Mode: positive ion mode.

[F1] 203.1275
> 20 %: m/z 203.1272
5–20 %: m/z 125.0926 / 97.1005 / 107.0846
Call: Ion formula C10H19O4+; adduct and structure open. This scan alone may not settle the call. Retention time: 3.9 min.
Peaks: 97.1005: C7H13+ | 107.0846: C8H11+ | 203.1272: precursor

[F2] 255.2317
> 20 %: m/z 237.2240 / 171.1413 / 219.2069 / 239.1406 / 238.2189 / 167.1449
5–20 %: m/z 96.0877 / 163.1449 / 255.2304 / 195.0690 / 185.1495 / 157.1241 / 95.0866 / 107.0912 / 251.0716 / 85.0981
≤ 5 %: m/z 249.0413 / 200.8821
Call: C16H31O2+; most likely C16H30O2 as [M+H]+. No structure assigned. Retention time: 3.1 min.

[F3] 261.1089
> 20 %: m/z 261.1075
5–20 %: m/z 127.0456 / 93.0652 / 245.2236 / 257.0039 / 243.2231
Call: Tentative composition C13H18NaO4+. This scan alone may not settle the call. Retention time: 4.0 min.

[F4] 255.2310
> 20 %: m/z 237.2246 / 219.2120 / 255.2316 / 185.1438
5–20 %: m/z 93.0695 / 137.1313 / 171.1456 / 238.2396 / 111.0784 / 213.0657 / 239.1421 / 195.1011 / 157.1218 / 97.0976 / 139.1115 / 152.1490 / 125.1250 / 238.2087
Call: C16H31O2+; most likely C16H30O2 as [M+H]+. No structure assigned. Some main peaks are unassigned, so the spectrum may be mixed. Retention time: 3.7 min.

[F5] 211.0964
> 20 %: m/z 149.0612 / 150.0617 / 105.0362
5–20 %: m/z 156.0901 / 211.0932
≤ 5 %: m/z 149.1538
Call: Ion formula C11H15O4+; adduct and structure open. This scan alone may not settle the call. Retention time: 3.3 min.

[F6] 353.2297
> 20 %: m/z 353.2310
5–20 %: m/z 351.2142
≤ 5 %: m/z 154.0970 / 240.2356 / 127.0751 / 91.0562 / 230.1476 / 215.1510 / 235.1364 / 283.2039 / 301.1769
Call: Tentative composition C20H33O5+. This scan alone may not settle the call. Retention time: 4.1 min.

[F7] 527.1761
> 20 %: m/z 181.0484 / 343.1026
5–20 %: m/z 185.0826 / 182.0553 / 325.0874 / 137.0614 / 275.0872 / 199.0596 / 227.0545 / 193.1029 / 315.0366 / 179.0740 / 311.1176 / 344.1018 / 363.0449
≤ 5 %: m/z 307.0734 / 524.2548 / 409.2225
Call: C24H31O13+; most likely C24H30O13 as [M+H]+. No structure assigned. Retention time: 3.3 min.
Peaks: 181.0484: C9H9O4+ | 199.0596: C9H11O5+ | 227.0545: C10H11O6+ | 315.0366: C12H11O10+ | 343.1026: C15H19O9+
Candidates for C24H30O13 [M+H]+, with the chance of each: COc1cc(C(=O)OCC2OC(Oc3cc(OC)c(OC)c(OC)c3)C(O)C(O)C2O)cc(OC)c1O (18%) | other (82%)

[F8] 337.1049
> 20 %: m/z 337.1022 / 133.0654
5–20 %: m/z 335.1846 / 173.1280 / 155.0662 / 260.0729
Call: Tentative composition C18H18NaO5+. Another ion of the same compound would help confirm this. Retention time: 3.8 min.

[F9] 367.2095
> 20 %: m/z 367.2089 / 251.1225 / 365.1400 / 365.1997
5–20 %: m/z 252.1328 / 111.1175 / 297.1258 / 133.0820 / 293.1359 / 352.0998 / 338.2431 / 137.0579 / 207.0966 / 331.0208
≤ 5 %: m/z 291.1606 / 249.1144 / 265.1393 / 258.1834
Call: Tentative composition C18H32NaO6+. This scan alone may not settle the call. Retention time: 3.4 min.

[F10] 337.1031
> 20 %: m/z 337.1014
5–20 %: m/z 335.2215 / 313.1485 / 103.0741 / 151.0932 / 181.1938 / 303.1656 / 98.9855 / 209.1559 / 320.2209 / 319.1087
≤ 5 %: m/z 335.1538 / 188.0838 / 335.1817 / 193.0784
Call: Ion formula C18H18NaO5+; adduct and structure open. Another ion of the same compound would help confirm this. Retention time: 3.7 min.

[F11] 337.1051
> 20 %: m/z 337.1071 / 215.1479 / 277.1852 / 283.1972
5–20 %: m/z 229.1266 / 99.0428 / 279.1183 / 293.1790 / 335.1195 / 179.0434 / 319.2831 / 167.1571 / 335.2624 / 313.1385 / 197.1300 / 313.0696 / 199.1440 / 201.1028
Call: Ion formula C18H18NaO5+; adduct and structure open. Another ion of the same compound would help confirm this. Some main peaks are unassigned, so the spectrum may be mixed. Retention time: 3.2 min.

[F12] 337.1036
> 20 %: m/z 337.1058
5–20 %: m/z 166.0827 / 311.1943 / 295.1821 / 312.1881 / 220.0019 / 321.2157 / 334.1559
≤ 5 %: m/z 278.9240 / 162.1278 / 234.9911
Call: Tentative composition C18H18NaO5+. Another ion of the same compound would help confirm this. Retention time: 3.2 min.

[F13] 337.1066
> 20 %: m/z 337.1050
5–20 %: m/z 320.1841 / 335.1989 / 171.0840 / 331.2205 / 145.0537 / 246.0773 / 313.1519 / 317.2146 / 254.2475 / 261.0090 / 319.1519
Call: Tentative composition C18H18NaO5+. Another ion of the same compound would help confirm this. Retention time: 3.8 min.

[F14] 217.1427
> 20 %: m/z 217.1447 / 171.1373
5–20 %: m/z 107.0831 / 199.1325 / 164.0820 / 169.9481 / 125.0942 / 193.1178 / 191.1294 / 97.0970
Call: C11H21O4+; most likely C11H20O4 as [M+H]+. No structure assigned. Retention time: 4.3 min.

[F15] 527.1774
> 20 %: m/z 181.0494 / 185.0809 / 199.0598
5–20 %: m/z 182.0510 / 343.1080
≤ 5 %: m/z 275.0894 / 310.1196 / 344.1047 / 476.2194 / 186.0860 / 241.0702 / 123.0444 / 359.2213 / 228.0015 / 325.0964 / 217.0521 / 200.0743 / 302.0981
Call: Tentatively COc1cc(C(=O)OCC2OC(Oc3cc(OC)c(OC)c(OC)c3)C(O)C(O)C2O)cc(OC)c1O or a related isomer (C24H30O13, [M+H]+). Class: Tannins. Retention time: 3.2 min.
Peaks: 181.0494: C9H9O4+ | 185.0809: C9H13O4+ | 199.0598: C9H11O5+ | 275.0894: C15H15O5+
Candidates for C24H30O13 [M+H]+, with the chance of each: COc1cc(C(=O)OCC2OC(Oc3cc(OC)c(OC)c(OC)c3)C(O)C(O)C2O)cc(OC)c1O (12%) | COc1cc(OC)c(OC2OC(COC(=O)c3cc(OC)c(O)c(OC)c3)C(O)C(O)C2O)c(OC)c1 (in silico) (4%) | other (84%)

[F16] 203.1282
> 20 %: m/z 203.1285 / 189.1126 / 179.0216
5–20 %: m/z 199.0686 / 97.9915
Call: Tentative composition C10H19O4+. This scan alone may not settle the call. Retention time: 3.9 min.

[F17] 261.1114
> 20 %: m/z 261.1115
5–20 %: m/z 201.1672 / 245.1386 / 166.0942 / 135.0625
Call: Tentative composition C13H18NaO4+. This scan alone may not settle the call. Retention time: 4.0 min.

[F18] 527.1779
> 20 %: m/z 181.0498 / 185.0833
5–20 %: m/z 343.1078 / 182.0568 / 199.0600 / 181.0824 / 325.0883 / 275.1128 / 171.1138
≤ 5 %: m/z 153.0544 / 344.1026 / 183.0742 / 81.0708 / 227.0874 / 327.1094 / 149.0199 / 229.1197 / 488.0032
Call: C24H31O13+; most likely C24H30O13 as [M+H]+. No structure assigned. This scan alone may not settle the call. Retention time: 3.2 min.
Peaks: 153.0544: C8H9O3+ | 181.0498: C9H9O4+ | 199.0600: C9H11O5+ | 275.1128: C12H19O7+
Candidates for C24H30O13 [M+H]+, with the chance of each: COc1cc(C(=O)OCC2OC(Oc3cc(OC)c(OC)c(OC)c3)C(O)C(O)C2O)cc(OC)c1O (17%) | COc1cc(OC)c(OC2OC(COC(=O)c3cc(OC)c(O)c(OC)c3)C(O)C(O)C2O)c(OC)c1 (in silico) (3%) | other (80%)

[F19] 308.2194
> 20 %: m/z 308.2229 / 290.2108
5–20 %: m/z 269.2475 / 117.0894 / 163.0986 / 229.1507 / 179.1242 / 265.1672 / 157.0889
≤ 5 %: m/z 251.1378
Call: Ion formula C18H30NO3+; adduct and structure open. This scan alone may not settle the call. Retention time: 3.7 min.
Peaks: 290.2108: C18H28NO2+ | 308.2229: precursor

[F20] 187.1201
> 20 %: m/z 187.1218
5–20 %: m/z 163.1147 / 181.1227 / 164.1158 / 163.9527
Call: Ion formula C10H16N2Na+; adduct and structure open. Another ion of the same compound would help confirm this. Retention time: 4.3 min.

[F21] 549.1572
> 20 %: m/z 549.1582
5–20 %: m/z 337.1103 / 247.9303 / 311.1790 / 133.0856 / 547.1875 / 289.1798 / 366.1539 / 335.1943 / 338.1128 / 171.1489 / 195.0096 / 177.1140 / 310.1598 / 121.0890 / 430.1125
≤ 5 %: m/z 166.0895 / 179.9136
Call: Tentative composition C24H30NaO13+. This scan alone may not settle the call. Retention time: 3.2 min.
Peaks: 133.0856: C6H13O3+ | 195.0096: C3H8NaO8+ | 289.1798: C18H25O3+ | 549.1582: precursor

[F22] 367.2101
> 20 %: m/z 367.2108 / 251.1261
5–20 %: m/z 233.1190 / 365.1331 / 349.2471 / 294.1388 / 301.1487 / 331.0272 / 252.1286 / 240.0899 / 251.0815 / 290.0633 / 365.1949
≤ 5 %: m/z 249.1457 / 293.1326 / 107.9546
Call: Tentative composition C18H32NaO6+. This scan alone may not settle the call. Retention time: 3.3 min.

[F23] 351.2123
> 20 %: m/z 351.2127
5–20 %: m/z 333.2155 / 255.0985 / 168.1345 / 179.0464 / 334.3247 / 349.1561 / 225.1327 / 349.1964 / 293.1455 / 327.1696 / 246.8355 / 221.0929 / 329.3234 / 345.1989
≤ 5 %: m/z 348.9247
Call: Tentative composition C18H32NaO5+. Another ion of the same compound would help confirm this. Retention time: 3.4 min.

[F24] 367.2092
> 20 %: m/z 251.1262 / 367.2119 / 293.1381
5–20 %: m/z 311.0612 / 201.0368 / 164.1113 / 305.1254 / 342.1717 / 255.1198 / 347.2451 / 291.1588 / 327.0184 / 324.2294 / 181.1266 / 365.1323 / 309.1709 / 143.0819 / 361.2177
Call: Tentative composition C18H32NaO6+. This scan alone may not settle the call. Retention time: 3.3 min.

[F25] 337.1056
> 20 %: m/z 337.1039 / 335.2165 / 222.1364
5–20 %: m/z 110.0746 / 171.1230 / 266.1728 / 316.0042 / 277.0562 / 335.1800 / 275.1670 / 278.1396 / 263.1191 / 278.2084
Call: Ion formula C18H18NaO5+; adduct and structure open. Another ion of the same compound would help confirm this. Some main peaks are unassigned, so the spectrum may be mixed. Retention time: 4.2 min.

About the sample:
Source: Homo sapiens
MS platform: maXis
Preparation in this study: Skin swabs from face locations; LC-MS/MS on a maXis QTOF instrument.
Material: facial skin swab
Treatment: Colgate facial cleanser
Time: day 14, 0 hours after use
Title: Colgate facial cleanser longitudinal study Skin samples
Keywords: Facial cleanser, skin, temporal
